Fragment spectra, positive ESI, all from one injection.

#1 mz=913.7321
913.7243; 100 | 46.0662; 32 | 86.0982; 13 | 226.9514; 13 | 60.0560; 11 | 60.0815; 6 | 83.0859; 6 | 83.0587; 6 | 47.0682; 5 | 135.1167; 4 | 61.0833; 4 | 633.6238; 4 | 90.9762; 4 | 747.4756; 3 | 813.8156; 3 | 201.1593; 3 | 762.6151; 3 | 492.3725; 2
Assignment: Low-mass fragments fit 135.1167 C10H15+, 83.0859 C6H11+, 60.0815 C3H10N+, 46.0662 C2H8N+.

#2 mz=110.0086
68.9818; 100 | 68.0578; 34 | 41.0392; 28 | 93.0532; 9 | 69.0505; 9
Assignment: No confident match or formula.

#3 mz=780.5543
780.5486; 100 [precursor] | 721.4771; 31 [C41H70O8P+ (C3H9N lost)] | 247.2385; 10 | 597.4804; 10 | 184.0703; 9 | 146.9794; 9 | 226.9514; 9 | 100.1125; 6 [C6H14N+] | 118.1196; 6 | 598.4910; 6 [C35H69NO4P+] | 81.0685; 5 [C6H9+] | 382.9124; 5 | 362.9177; 3 | 508.8060; 3 | 722.4869; 3 | 575.3996; 2 | 719.3041; 2 | 764.4828; 2
Assignment: Ion formula probably C44H79NO8P+. Class: Glycerophospholipids.

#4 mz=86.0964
86.0969; 100 [precursor] | 57.9359; 42 | 58.0657; 35 [C3H8N+ (C2H4 lost)] | 69.0704; 31 [C5H9+ (NH3 lost)] | 70.0648; 25 [C4H8N+ (CH4 lost)] | 69.0317; 17 | 56.9344; 16 | 44.0135; 7 | 40.9704; 3
Assignment: Ion C5H12N+, likely [M+H]+ of C5H11N; structure open.
Possible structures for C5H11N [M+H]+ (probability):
  Piperidine, C1CCNCC1 0.47
  Cyclopentylamine, NC1CCCC1 0.17
  2-ethyl-3-methylaziridine, CCC1NC1C 0.14
  something else 0.22

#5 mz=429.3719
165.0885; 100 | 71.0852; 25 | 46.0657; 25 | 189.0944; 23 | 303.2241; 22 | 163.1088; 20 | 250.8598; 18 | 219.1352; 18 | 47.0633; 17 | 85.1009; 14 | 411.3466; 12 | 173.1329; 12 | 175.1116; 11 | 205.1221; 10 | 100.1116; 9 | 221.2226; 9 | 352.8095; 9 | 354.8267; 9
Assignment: Ion formula probably C29H49O2+. Much of the strong signal is not assigned to this ion.

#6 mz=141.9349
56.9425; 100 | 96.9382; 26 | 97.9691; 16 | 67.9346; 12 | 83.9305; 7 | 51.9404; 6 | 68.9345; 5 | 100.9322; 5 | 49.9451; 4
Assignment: Likely inorganic or metal-containing ion.

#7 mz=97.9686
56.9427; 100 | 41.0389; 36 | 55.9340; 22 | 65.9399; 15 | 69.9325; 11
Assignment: Likely inorganic or metal-containing ion.

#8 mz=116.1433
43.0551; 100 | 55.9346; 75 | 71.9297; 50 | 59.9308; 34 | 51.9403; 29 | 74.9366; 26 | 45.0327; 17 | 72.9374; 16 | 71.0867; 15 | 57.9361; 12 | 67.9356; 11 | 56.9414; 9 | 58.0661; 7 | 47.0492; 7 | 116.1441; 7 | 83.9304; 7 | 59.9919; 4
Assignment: Composition C7H18N+; not identified further. Much of the strong signal is not assigned to this ion.

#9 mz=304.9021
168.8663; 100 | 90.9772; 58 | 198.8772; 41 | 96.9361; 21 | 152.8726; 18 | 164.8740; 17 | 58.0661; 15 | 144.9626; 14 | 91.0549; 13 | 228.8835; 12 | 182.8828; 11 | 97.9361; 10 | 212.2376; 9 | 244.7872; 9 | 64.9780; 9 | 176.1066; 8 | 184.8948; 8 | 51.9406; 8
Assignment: Likely inorganic or metal-containing ion.

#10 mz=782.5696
184.0735; 100 [C5H15NO4P+] | 782.5676; 98 [precursor] | 723.4921; 12 [C41H72O8P+ (C3H9N lost)] | 563.3129; 8 | 121.0495; 8 [C4H9O4+] | 374.8695; 7 | 146.9844; 7 [C4H4O4P+] | 454.3305; 6 [C22H49NO6P+] | 724.8430; 5
Assignment: Ion formula probably C44H81NO8P+.

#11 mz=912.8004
46.0655; 100 | 912.7955; 32 [precursor] | 95.0853; 32 [C7H11+] | 583.3055; 30 | 83.0601; 25 | 473.8992; 24 | 339.2894; 20 [C21H39O3+] | 60.0541; 15 | 226.9504; 13 | 555.8576; 12 | 844.6582; 11 | 60.0789; 10 | 844.7280; 10 | 877.7246; 10 | 700.7411; 10 | 895.7152; 9 | 280.8794; 7 | 603.5301; 5 [C39H71O4+]
Assignment: Ion formula probably C58H106NO6+.

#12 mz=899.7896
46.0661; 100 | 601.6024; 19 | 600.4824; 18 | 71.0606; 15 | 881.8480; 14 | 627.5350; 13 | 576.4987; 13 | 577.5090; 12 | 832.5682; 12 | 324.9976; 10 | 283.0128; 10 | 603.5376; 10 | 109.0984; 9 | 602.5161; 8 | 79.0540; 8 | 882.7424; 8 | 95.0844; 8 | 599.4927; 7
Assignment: Low-mass fragments fit 79.0540 C6H7+, 71.0606 C3H7N2+, 46.0661 C2H8N+.

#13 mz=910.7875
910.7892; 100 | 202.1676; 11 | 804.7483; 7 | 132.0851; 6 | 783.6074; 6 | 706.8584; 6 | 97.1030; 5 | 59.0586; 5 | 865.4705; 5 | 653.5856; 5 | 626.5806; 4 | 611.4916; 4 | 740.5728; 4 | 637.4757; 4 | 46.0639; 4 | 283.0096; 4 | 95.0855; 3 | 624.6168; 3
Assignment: Ion formula probably C58H104NO6+.

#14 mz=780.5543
780.5499; 100 [precursor] | 184.0711; 65 | 118.1217; 29 [C6H16NO+] | 718.3073; 16 | 721.4808; 15 [C41H70O8P+ (C3H9N lost)] | 749.0060; 10 | 137.0942; 10 | 90.9762; 9 | 597.4894; 8 | 56.0501; 8 [C3H6N+] | 386.8656; 6 | 737.0305; 5 | 718.6650; 4 | 718.4344; 4 | 575.4904; 3 | 715.5754; 3 | 668.1193; 3 | 722.4777; 3 [C40H69NO8P+ (C4H10 lost)]
Assignment: Probably PC 36:5, C44H78NO8P, as [M+H]+.

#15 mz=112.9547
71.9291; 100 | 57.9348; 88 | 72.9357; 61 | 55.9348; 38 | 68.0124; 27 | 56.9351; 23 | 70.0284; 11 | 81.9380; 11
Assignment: Likely inorganic or metal-containing ion.

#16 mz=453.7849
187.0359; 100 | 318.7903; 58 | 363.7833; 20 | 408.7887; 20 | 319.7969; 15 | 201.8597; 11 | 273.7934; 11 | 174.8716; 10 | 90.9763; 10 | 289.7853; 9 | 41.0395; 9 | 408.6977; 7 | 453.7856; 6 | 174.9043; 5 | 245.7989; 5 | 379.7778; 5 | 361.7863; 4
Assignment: Likely inorganic or metal-containing ion.

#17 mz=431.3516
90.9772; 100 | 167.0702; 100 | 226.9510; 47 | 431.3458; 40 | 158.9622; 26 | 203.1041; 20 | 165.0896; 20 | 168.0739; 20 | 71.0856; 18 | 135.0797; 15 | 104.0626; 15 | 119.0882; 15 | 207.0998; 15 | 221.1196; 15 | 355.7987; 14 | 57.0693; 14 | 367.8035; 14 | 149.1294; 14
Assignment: Ion formula probably C28H47O3+.

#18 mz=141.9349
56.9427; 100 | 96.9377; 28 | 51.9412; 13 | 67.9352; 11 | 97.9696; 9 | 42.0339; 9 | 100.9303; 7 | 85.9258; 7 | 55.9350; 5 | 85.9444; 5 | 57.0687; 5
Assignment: Likely inorganic or metal-containing ion.

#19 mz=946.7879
946.7917; 100 [precursor] | 625.5193; 64 [C41H69O4+] | 649.5131; 62 [C43H69O4+] | 766.5704; 36 | 363.2839; 36 | 283.2385; 33 | 119.0852; 30 [C9H11+] | 115.0702; 27 | 337.2767; 27 | 46.0656; 27 | 929.7529; 26 [C61H101O6+ (NH3 lost)] | 623.4979; 26 [C41H67O4+] | 147.1187; 24 | 109.1012; 24 [C8H13+] | 651.5273; 22 | 385.2721; 21 [C25H37O3+] | 626.5105; 21 [C40H68NO4+] | 153.1230; 20
Assignment: Ion formula probably C61H104NO6+.

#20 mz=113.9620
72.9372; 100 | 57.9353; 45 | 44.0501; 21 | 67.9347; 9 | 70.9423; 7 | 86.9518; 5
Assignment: Likely inorganic or metal-containing ion.

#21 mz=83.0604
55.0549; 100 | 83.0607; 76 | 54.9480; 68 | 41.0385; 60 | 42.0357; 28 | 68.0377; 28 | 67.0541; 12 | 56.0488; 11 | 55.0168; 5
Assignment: Ion C4H7N2+, likely [M+H]+ of C4H6N2; structure open.

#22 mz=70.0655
70.0660; 100 [precursor] | 41.0384; 27 [C3H5+ (CH3N lost)] | 68.0488; 15 | 42.0329; 12 [C2H4N+ (C2H4 lost)] | 55.0400; 5 | 42.1947; 3
Assignment: Ion C4H8N+, likely [M+H]+ of C4H7N; structure open.
Possible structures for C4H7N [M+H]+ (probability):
  3-pyrroline, C1=CCNC1 0.11
  something else 0.89

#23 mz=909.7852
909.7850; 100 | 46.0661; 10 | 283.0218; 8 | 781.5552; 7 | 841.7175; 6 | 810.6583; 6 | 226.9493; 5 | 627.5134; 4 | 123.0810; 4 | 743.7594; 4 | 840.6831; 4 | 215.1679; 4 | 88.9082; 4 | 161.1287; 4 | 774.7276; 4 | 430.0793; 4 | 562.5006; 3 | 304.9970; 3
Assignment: Precursor loses C5H8 to 841.7175. Low-mass fragments fit 123.0810 C8H11O+, 46.0661 C2H8N+.

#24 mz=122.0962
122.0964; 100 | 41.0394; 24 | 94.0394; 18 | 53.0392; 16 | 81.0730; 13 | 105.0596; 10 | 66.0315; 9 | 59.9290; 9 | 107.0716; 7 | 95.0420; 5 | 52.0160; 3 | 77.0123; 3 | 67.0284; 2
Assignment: Composition C8H12N+; not identified further.

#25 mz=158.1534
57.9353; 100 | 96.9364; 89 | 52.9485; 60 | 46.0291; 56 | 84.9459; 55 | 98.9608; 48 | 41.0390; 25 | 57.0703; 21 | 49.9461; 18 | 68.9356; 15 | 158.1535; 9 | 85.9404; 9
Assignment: Ion formula probably C9H20NO+. The call may need more than this one scan. Much of the strong signal is not assigned to this ion.

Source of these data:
Organism or sample type: Homo sapiens
Mass spectrometer: 6545 Q-TOF LC/MS
Project: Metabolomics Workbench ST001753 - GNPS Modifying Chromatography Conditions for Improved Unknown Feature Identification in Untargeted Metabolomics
Tags: GNPS
